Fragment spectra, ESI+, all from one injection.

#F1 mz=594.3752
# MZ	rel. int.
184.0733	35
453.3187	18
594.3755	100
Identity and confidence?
Probably PC 21:1;O, C29H56NO9P, as [M+H]+. Retention time: 2.0 min.

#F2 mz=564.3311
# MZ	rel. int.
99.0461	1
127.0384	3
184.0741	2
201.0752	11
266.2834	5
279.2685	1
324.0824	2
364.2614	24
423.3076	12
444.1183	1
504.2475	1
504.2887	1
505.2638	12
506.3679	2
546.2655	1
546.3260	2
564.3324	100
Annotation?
Tentative formulas, best first: C31H50NO6S+, score 0.10. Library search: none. Retention time: 2.2 min.

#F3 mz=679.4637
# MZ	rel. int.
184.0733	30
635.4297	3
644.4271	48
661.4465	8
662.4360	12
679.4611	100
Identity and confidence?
Losses from the precursor: H2O + NH3 to 644.4271. Tentative formulas, best first: C39H64N2NaO6+, score 0.23. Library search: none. Retention time: 2.3 min.

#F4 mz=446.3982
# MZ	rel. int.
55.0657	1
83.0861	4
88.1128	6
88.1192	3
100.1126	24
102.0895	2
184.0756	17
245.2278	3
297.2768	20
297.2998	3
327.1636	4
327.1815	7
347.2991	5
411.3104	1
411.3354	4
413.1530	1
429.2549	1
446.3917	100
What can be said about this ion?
Small ions: 100.1126 C6H14N+, 88.1128 C5H14N+, 83.0861 C6H11+. Formula: undetermined. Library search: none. Retention time: 2.7 min.

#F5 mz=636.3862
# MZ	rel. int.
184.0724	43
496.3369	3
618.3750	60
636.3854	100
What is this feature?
Tentative composition C31H59NO10P+. Retention time: 1.5 min.
Peak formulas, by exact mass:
- 636.3854 C31H59NO10P+ (precursor)
- 618.3750 C31H57NO9P+ (H2O lost)

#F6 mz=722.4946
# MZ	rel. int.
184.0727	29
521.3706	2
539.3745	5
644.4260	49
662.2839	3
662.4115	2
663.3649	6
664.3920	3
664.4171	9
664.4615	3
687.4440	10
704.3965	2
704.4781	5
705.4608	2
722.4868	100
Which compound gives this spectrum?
Tentative formulas, best first: C37H73NO10P+, score 0.36. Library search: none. Retention time: 2.7 min.

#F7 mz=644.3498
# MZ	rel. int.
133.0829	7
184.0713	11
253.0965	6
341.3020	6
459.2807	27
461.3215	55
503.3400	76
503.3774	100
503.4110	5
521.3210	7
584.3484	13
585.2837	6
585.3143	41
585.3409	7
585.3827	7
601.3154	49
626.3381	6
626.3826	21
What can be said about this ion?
Composition C30H56NNaO10P+; not identified further. Likely class: Glycerophospholipids. This ion alone may not settle the call. Retention time: 2.8 min.
Peak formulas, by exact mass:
- 601.3154 C28H51NaO10P+ (C2H5N lost)
- 585.3143 C28H51NaO9P+ (C2H5NO lost)
- 585.2837 C27H47NaO10P+ (C3H9N lost)
- 521.3210 C24H51NaO8P+
- 253.0965 C11H19NaO3P+

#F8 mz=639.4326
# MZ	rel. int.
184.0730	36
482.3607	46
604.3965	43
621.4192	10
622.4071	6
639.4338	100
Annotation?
Tentative composition C31H64N2O9P+. Retention time: 2.3 min.
Peak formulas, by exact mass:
- 639.4338 C31H64N2O9P+ (precursor)
- 622.4071 C31H61NO9P+ (NH3 lost)
- 604.3965 C31H59NO8P+ (H2O + NH3 lost)
- 482.3607 C24H53NO6P+

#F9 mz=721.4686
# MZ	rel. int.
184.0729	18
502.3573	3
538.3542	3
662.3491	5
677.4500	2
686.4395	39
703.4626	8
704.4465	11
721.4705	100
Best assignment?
Losses from the precursor: NH3 to 704.4465, H2O to 703.4626. Formula: undetermined. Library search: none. Retention time: 2.5 min.

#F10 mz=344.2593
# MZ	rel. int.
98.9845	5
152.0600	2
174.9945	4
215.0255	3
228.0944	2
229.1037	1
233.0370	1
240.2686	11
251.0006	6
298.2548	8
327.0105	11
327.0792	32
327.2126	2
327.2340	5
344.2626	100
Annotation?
Losses from the precursor: NH3 to 327.2340, CH2O2 to 298.2548. Formula: undetermined. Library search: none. Retention time: 1.8 min.

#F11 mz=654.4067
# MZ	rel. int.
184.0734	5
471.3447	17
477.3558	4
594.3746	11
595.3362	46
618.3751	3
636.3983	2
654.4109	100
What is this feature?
Ion C33H62NNaO8P+, likely [M+Na]+ of C33H62NO8P; structure open. Likely class: Glycerophospholipids. Retention time: 2.3 min.
Peak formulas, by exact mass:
- 654.4109 C33H62NNaO8P+ (precursor)
- 636.3983 C33H60NNaO7P+ (H2O lost)
- 595.3362 C30H53NaO8P+ (C3H9N lost)

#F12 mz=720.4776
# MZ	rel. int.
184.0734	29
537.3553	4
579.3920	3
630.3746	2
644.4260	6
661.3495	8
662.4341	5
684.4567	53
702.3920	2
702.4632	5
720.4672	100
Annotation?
Losses from the precursor: 2 H2O to 684.4567. Tentative formulas, best first: C39H66N3O9+, score 0.27. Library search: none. Retention time: 2.1 min.

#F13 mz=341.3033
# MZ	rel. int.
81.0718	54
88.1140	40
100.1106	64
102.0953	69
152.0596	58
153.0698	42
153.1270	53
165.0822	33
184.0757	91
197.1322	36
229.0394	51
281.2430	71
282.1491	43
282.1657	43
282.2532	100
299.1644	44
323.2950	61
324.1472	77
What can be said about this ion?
Losses from the precursor: H2O to 323.2950. Formula: undetermined. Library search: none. Retention time: 2.3 min.

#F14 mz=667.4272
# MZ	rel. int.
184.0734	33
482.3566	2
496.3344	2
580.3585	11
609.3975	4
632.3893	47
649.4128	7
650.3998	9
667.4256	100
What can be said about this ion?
Tentative formulas, best first: C37H60N2NaO7+, score 0.76. The first would be C37H60N2O7 as [M+Na]+. If C37H60N2NaO7+: peaks explained: 650.3998 C37H57NNaO7+, 580.3585 C33H51NNaO6+. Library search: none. Retention time: 1.8 min.

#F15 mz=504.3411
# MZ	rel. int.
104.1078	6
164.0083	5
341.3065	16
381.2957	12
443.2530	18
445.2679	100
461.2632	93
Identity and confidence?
Losses from the precursor: C3H9N to 445.2679. Small ions: 104.1078 C5H14NO+. Formula: undetermined. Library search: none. Retention time: 2.2 min.

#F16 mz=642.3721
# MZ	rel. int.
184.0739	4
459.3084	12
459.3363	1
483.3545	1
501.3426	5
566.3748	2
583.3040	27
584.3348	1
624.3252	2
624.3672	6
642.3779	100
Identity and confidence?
Tentative composition C31H58NNaO9P+. Retention time: 1.9 min.
Peak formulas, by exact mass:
- 642.3779 C31H58NNaO9P+ (precursor)
- 624.3672 C31H56NNaO8P+ (H2O lost)
- 583.3040 C28H49NaO9P+ (C3H9N lost)

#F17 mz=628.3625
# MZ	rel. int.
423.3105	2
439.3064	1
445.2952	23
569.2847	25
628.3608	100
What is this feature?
Tentative formulas, best first: C32H55NO9P+, score 0.09. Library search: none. Retention time: 1.8 min.

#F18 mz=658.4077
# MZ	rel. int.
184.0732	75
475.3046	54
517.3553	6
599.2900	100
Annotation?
Tentative composition C34H61NO9P+. Likely class: Glycerophospholipids. Retention time: 1.8 min.
Peak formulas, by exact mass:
- 517.3553 C31H49O6+

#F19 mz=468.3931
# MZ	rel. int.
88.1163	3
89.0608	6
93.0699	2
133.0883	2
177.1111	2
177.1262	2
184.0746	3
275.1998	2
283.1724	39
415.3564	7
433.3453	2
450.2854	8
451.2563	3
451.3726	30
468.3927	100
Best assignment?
Small ions: 93.0699 C7H9+, 89.0608 C4H9O2+. Often a marker: 89.0608 (polyethylene glycol unit); isomers are possible. Formula: undetermined. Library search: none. Retention time: 2.3 min.

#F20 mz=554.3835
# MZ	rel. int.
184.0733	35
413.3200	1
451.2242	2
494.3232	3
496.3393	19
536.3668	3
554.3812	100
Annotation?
Tentative formulas, best first: C27H57NO8P+, score 0.16. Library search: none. Retention time: 1.9 min.

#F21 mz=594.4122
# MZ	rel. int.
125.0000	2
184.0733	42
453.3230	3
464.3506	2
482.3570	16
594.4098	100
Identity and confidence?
Ion C30H61NO8P+, likely [M+H]+ of C30H60NO8P; structure open. Likely class: Glycerophospholipids. Retention time: 2.2 min.
Peak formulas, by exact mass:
- 594.4098 C30H61NO8P+ (precursor)
- 464.3506 C24H51NO5P+
- 125.0000 C2H6O4P+

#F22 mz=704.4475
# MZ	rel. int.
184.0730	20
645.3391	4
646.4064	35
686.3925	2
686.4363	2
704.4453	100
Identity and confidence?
Tentative formulas, best first: C36H67NO10P+, score 0.75. The first would be C36H66NO10P as [M+H]+. If C36H67NO10P+: assigned ions: 686.4363 C36H65NO9P+, 646.4064 C33H61NO9P+. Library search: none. Retention time: 1.9 min.

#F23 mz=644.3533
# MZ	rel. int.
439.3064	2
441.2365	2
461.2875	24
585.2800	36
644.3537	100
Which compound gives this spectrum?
Tentatively the lipid PC 22:2;O2 (C30H56NO10P, [M+Na]+). Retention time: 1.8 min.
Peak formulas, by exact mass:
- 644.3537 C30H56NNaO10P+ (precursor)
- 585.2800 C27H47NaO10P+ (C3H9N lost)

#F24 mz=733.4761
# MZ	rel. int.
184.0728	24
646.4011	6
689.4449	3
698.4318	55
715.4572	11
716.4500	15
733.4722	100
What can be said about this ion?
Losses from the precursor: NH3 to 716.4500. Tentative formulas, best first: C44H65N2O7+, score 0.24; C36H69N4O9S+, score 0.14. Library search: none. Retention time: 2.0 min.

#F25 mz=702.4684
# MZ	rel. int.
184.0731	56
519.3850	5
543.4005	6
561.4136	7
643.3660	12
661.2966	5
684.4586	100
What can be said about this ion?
Losses from the precursor: H2O to 684.4586. Tentative formulas, best first: C39H64N3O8+, score 0.19; C36H68N3O8S+, score 0.19. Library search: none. Retention time: 2.6 min.

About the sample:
Source: Mus musculus
Material: kidney
Genotype: db/m
Health: control
Enos background: +/+
Study: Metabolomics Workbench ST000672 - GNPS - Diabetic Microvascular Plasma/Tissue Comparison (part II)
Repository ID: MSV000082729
